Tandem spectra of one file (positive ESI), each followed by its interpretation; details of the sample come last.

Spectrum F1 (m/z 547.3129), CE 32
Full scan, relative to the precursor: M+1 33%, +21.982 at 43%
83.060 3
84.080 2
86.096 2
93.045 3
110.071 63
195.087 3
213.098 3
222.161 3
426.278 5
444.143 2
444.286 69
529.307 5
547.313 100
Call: The ion is C28H43N4O7+. A better scan would help confirm this. Confidence 0.97. Retention time: 8.9 min.
Assigned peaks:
- 83.060: C4H7N2+
- 93.045: C5H5N2+
- 110.071: C5H8N3+
- 222.161: C12H20N3O+
- 444.286: C25H38N3O4+
- 547.313: precursor

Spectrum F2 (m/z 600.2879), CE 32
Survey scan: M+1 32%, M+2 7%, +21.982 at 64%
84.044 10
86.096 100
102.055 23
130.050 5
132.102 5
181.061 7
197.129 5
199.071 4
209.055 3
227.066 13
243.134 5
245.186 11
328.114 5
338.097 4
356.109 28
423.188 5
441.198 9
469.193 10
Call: C26H42N5O11+; most likely C26H41N5O11 as [M+H]+. No structure assigned. Confidence 0.90. Retention time: 8.9 min.
Assigned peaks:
- 84.044: C4H6NO+
- 86.096: C5H12N+
- 102.055: C4H8NO2+
- 130.050: C5H8NO3+
- 132.102: C6H14NO2+
- 181.061: C8H9N2O3+
- 197.129: C10H17N2O2+
- 199.071: C8H11N2O4+
- 227.066: C9H11N2O5+
- 243.134: C11H19N2O4+
- 245.186: C12H25N2O3+
- 328.114: C13H18N3O7+
- 356.109: C14H18N3O8+
- 441.198: C19H29N4O8+
- 469.193: C20H29N4O9+

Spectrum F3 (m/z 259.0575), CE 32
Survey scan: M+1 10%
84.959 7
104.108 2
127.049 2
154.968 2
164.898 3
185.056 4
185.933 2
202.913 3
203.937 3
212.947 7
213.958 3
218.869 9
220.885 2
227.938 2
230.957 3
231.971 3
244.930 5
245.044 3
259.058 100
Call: Likely inorganic or metal-containing ion. Confidence 0.80. Retention time: 8.9 min.

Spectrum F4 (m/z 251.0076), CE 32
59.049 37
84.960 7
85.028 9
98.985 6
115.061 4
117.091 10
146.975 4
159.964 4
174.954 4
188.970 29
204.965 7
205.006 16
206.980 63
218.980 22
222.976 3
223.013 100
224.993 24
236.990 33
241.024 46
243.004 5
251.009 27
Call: Neutral losses: CO to 223.013. By mass alone: 85.028 C4H5O2+, 59.049 C3H7O+. The spectrum may be mixed. Retention time: 8.9 min.

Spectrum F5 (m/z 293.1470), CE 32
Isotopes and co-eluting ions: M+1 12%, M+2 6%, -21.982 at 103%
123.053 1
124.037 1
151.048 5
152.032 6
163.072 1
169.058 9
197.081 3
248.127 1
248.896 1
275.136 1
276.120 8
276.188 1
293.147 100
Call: Tentatively the lipid FA 8:1 amide of glutamine (C13H22N2O4, [M+Na]+). Confidence 0.57. Retention time: 8.9 min.
Assigned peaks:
- 123.053: C4H8N2NaO+
- 124.037: C4H7NNaO2+
- 151.048: C5H8N2NaO2+
- 152.032: C5H7NNaO3+
- 169.058: C5H10N2NaO3+
- 197.081: C10H13O4+ (loss of C3H9N2Na)
- 276.120: C13H19NNaO4+ (loss of NH3)
- 293.147: precursor

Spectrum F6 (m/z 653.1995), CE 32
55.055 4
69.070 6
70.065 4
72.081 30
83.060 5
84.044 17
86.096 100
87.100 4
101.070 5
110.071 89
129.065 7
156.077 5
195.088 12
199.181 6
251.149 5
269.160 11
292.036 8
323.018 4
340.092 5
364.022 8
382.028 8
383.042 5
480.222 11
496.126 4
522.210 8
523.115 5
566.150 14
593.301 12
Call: By mass alone: 110.071 C5H8N3+, 86.096 C5H12N+, 84.044 C4H6NO+, 72.081 C4H10N+, 69.070 C5H9+. Often a marker: 110.071 (histidine immonium), 86.096 (leucine or isoleucine immonium), 84.044 (glutamate or glutamine fragment); isomers are possible. The spectrum may be mixed. Retention time: 8.9 min.

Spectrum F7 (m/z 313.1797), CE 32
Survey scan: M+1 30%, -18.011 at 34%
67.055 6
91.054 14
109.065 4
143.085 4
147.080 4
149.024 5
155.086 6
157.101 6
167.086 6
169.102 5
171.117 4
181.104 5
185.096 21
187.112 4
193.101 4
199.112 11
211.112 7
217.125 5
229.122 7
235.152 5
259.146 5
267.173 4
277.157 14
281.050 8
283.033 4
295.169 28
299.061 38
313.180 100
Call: Neutral losses: H2O to 295.169, CH2O2 to 267.173. By mass alone: 171.117 C13H15+, 169.102 C13H13+, 157.101 C12H13+, 155.086 C12H11+, 143.085 C11H11+, 109.065 C7H9O+, 91.054 C7H7+, 67.055 C5H7+. Often a marker: 91.054 (benzyl or tropylium); isomers are possible. Retention time: 9.0 min.

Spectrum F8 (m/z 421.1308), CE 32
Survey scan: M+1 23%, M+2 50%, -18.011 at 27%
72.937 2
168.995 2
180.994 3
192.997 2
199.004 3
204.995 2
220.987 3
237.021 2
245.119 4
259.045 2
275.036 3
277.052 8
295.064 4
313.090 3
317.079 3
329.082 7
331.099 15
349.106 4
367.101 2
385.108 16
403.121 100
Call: Neutral losses: H2O to 403.121. Tentative formulas, best first: C19H19F2N4O5+ 0.25. Retention time: 9.0 min.

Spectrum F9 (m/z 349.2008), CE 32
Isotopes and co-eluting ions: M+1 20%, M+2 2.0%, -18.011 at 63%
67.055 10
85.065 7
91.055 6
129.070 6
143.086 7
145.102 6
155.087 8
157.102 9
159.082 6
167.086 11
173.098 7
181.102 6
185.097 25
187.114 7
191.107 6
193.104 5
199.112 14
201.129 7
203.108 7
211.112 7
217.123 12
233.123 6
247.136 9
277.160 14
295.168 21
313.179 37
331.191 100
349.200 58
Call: C20H29O5+; most likely C20H28O5 as [M+H]+. No structure assigned. Confidence 0.79. Retention time: 9.0 min.
Assigned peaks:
- 67.055: C5H7+
- 85.065: C5H9O+
- 91.055: C7H7+
- 129.070: C10H9+
- 143.086: C11H11+
- 145.102: C11H13+
- 157.102: C12H13+
- 159.082: C11H11O+
- 167.086: C13H11+
- 181.102: C14H13+
- 185.097: C13H13O+
- 191.107: C12H15O2+
- 199.112: C14H15O+
- 201.129: C14H17O+
- 217.123: C14H17O2+
- 313.179: C20H25O3+ (loss of 2 H2O)
- 331.191: C20H27O4+ (loss of H2O)
- 349.200: precursor

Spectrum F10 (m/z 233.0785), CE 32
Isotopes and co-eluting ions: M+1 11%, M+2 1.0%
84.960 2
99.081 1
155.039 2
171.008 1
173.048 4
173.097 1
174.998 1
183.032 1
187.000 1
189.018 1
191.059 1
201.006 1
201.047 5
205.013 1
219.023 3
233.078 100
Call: Tentative composition C11H14NaO4+. Another ion of the same compound would help confirm this. Retention time: 9.0 min.

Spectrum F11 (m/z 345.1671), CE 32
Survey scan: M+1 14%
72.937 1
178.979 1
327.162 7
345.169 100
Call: Tentative composition C18H26NaO5+. Retention time: 9.0 min.

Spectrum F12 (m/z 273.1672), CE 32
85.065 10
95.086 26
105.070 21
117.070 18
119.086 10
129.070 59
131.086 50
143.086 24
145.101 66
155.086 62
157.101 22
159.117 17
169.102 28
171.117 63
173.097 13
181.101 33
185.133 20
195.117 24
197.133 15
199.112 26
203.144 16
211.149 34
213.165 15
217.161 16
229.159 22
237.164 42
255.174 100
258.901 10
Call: Likely inorganic or metal-containing ion. A better scan would help confirm this. Confidence 0.78. The spectrum may be mixed. Retention time: 9.0 min.

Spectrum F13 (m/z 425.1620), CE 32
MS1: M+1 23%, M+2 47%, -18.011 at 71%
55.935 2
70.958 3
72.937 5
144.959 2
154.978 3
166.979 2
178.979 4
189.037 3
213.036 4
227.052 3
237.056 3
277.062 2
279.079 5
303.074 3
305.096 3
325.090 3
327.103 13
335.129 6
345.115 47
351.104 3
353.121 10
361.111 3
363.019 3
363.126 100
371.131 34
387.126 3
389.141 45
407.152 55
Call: Neutral losses: H2O to 407.152, 2 H2O to 389.141, 3 H2O to 371.131. Retention time: 9.0 min.

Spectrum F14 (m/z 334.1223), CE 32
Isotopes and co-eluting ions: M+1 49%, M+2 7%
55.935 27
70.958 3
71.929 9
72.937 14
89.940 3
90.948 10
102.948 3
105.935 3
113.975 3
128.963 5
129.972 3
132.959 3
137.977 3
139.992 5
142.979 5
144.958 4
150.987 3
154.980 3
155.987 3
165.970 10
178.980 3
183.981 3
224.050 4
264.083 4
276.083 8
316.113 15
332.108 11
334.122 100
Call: Likely iron adduct ion: FeC17H26O3+. Confidence 0.89. Retention time: 9.0 min.

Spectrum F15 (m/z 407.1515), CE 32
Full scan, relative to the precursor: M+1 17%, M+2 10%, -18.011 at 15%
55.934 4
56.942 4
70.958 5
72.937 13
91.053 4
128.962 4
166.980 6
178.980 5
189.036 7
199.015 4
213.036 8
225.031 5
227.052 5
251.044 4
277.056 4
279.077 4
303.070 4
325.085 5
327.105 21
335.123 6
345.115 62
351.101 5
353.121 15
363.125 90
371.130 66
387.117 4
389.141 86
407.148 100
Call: Likely iron adduct ion: FeC17H34NO4Cl+. Confidence 0.69. Retention time: 9.0 min.

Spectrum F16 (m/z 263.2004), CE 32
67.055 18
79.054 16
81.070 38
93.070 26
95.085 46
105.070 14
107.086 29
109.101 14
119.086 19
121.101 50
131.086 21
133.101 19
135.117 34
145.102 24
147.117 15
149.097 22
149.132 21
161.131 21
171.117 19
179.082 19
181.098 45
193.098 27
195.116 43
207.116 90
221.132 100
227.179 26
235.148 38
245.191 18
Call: Tentative composition C17H27O2+. Confidence 0.80. The spectrum may be mixed. Retention time: 9.0 min.
Assigned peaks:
- 67.055: C5H7+
- 79.054: C6H7+
- 81.070: C6H9+
- 93.070: C7H9+
- 95.085: C7H11+
- 105.070: C8H9+
- 107.086: C8H11+
- 109.101: C8H13+
- 119.086: C9H11+
- 121.101: C9H13+
- 131.086: C10H11+
- 133.101: C10H13+
- 135.117: C10H15+
- 145.102: C11H13+
- 147.117: C11H15+
- 149.097: C10H13O+
- 149.132: C11H17+
- 227.179: C17H23+ (loss of 2 H2O)
- 245.191: C17H25O+ (loss of H2O)

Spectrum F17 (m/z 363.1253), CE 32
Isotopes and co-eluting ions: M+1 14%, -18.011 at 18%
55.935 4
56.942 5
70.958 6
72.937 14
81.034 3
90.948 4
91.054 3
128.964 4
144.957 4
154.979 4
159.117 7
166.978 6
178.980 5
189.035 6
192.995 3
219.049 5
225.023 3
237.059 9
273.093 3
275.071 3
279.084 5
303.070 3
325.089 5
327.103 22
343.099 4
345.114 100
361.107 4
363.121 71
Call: Likely iron adduct ion: FeC15H30NO3Cl+. Confidence 0.84. Retention time: 9.0 min.

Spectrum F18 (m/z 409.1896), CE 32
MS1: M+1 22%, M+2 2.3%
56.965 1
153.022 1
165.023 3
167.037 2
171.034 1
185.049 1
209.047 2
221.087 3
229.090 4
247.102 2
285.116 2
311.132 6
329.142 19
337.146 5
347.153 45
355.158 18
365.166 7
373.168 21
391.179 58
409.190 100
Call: Likely metal adduct ion. Confidence 0.63. Retention time: 9.0 min.

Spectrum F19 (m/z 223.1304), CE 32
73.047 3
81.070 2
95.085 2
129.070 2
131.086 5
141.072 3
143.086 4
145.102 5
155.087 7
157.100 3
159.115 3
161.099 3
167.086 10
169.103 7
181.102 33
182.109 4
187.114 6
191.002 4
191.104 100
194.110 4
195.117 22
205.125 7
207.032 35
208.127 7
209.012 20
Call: C11H20NaO3+; most likely C11H20O3 as [M+Na]+. No structure assigned. The spectrum may be mixed. Retention time: 9.0 min.

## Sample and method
Species: Homo sapiens
Instrument: Thermo Q Exactive HF-X Orbitrap
Preparation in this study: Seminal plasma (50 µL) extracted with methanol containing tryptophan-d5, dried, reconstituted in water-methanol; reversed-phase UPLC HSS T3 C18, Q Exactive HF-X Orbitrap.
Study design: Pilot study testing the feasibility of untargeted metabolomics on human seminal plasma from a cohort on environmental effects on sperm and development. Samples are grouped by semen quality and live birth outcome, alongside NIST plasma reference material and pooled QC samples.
Sample metadata: birth outcome: Live birth; clinical group: low semen quality; material: seminal plasma; chromatography: Reversed phase; Acquity UPLC HSS T3 C18 (100 x 2.1mm, 1.8um)
Dataset: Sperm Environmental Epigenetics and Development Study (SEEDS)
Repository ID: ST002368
